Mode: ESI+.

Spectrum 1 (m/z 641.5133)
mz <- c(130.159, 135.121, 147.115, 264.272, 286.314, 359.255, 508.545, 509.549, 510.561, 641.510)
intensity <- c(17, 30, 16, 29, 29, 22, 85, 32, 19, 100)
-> By mass alone: 130.159 C8H20N+. RT 12.9 min.

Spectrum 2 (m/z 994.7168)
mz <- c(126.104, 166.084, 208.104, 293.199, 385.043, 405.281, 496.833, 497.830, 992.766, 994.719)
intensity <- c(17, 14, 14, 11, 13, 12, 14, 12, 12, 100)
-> Best ion formula, uncertain: C54H101NNaO13+. Another ion of the same compound would help confirm this. RT 12.9 min.

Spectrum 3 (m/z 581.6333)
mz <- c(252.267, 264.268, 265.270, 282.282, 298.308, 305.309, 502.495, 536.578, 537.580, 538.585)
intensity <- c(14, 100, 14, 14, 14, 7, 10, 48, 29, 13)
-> Candidate ion formulas, none certain: C38H81N2O+ 0.11. RT 13.1 min.

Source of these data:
Organism listed for the study: Pseudomonas aeruginosa group
Mass spectrometer: maXis
This injection: material: sputum culture in artificial CF medium; setting: pH 8; health: cystic fibrosis
Project: WinCF pH Experiments
Keywords: cystic fibrosis
